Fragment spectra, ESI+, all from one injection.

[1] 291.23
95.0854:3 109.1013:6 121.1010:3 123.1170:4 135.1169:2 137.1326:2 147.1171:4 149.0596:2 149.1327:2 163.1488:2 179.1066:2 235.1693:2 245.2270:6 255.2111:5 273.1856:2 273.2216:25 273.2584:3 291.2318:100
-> Fragments with one fitting formula: 137.1326 C10H17+, 135.1169 C10H15+, 123.1170 C9H15+, 121.1010 C9H13+, 109.1013 C8H13+, 95.0854 C7H11+. No confident formula. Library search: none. RT 17.0 min.

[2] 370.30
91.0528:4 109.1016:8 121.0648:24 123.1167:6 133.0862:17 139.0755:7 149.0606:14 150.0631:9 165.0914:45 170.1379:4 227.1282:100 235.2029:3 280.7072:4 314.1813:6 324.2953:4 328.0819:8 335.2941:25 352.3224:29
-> Fragments with one fitting formula: 133.0862 C6H13O3+, 123.1167 C9H15+, 109.1016 C8H13+. Commonly read as 133.0862 (polyethylene glycol unit), though other structures fit. No confident formula. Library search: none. RT 17.1 min.

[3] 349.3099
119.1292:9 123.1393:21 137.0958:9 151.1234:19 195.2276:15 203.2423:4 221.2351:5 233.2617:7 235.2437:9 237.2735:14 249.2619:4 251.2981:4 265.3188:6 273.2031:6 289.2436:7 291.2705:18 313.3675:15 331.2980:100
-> Fragments with one fitting formula: 119.1292 C4H15N4+. No confident formula. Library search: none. RT 17.3 min.

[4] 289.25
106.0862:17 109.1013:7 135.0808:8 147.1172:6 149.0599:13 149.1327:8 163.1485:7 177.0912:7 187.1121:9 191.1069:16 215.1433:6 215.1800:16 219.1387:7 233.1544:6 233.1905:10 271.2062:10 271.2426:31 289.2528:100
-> Fragments with one fitting formula: 109.1013 C8H13+, 106.0862 C4H12NO2+. No confident formula. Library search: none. RT 17.5 min.

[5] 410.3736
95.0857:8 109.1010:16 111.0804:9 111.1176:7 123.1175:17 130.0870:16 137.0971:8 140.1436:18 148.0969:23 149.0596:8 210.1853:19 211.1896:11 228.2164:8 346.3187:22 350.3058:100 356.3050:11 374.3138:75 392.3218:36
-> Fragments with one fitting formula: 148.0969 C6H14NO3+, 140.1436 C9H18N+, 137.0971 C9H13O+, 130.0870 C6H12NO2+, 123.1175 C9H15+, 111.1176 C8H15+, 109.1010 C8H13+, 95.0857 C7H11+. No confident formula. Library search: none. RT 17.5 min.

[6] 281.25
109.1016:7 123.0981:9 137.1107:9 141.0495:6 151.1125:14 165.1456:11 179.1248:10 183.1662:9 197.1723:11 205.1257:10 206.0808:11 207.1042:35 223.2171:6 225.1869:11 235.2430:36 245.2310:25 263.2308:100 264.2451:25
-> Fragments with one fitting formula: 151.1125 C10H15O+. No confident formula. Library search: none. RT 17.6 min.

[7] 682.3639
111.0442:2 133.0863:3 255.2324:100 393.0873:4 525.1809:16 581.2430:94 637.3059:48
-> No confident formula. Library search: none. RT 17.7 min.

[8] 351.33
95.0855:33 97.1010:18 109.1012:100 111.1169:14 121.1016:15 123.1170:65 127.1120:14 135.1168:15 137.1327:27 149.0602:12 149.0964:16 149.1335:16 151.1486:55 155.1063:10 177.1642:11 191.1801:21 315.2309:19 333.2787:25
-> Fragments with one fitting formula: 151.1486 C11H19+, 149.1335 C11H17+, 149.0964 C10H13O+, 137.1327 C10H17+, 135.1168 C10H15+, 127.1120 C8H15O+, 123.1170 C9H15+, 121.1016 C9H13+, 111.1169 C8H15+, 109.1012 C8H13+, 97.1010 C7H13+, 95.0855 C7H11+. No confident formula. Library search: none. RT 17.8 min.

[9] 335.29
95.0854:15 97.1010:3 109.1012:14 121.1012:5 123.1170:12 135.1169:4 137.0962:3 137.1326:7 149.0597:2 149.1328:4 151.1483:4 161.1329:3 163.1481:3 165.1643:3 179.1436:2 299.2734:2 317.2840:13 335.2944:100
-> Fragments with one fitting formula: 135.1169 C10H15+, 123.1170 C9H15+, 121.1012 C9H13+, 109.1012 C8H13+, 97.1010 C7H13+, 95.0854 C7H11+. No confident formula. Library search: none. RT 18.0 min.

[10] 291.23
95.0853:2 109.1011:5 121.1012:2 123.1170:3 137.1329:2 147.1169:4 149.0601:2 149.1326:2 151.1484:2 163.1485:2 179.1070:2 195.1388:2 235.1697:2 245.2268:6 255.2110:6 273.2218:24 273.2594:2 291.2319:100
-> Fragments with one fitting formula: 151.1484 C11H19+, 149.1326 C11H17+, 147.1169 C11H15+, 137.1329 C10H17+, 123.1170 C9H15+, 121.1012 C9H13+, 109.1011 C8H13+, 95.0853 C7H11+. No confident formula. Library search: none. RT 18.1 min.

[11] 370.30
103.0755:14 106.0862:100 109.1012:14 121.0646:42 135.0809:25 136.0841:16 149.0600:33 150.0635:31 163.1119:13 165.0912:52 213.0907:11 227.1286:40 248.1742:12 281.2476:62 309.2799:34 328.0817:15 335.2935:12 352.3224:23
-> Fragments with one fitting formula: 135.0809 C9H11O+, 109.1012 C8H13+, 106.0862 C4H12NO2+. No confident formula. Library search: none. RT 18.1 min.

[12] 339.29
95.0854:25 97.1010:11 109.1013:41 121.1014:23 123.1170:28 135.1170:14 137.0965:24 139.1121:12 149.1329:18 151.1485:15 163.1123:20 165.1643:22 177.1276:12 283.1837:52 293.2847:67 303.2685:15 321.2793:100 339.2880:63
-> Fragments with one fitting formula: 165.1643 C12H21+, 151.1485 C11H19+, 149.1329 C11H17+, 139.1121 C9H15O+, 137.0965 C9H13O+, 135.1170 C10H15+, 123.1170 C9H15+, 121.1014 C9H13+, 109.1013 C8H13+, 97.1010 C7H13+, 95.0854 C7H11+. No confident formula. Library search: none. RT 18.4 min.

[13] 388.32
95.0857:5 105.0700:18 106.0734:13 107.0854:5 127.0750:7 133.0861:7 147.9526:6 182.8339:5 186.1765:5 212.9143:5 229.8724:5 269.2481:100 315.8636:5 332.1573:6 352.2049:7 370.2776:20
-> Fragments with one fitting formula: 105.0700 C8H9+, 95.0857 C7H11+. No confident formula. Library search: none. RT 18.5 min.

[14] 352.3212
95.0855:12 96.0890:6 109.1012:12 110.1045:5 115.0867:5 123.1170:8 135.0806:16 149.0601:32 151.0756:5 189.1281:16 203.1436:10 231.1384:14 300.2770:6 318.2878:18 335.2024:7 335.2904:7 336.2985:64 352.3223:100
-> Fragments with one fitting formula: 123.1170 C9H15+, 115.0867 C5H11N2O+, 109.1012 C8H13+, 95.0855 C7H11+. No confident formula. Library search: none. RT 18.6 min.

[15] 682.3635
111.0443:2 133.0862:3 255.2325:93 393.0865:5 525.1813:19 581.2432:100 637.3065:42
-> No confident formula. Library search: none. RT 18.7 min.

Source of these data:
Organism: Homo sapiens
Mass spectrometer: LTQ Orbitrap Velos
Preparation in this study: MPLEx chloroform/methanol extraction, lipid (organic) phase analysed by LC-MS/MS on LTQ Orbitrap Velos, HSS T3 column, positive mode.
Study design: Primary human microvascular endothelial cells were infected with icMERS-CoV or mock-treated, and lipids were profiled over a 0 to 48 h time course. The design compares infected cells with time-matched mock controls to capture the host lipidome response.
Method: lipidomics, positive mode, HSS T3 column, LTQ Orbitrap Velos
Extract: MPLEx chloroform phase (lipids)
Material: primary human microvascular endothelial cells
Treatment: mock infection
Time: 36 h
Data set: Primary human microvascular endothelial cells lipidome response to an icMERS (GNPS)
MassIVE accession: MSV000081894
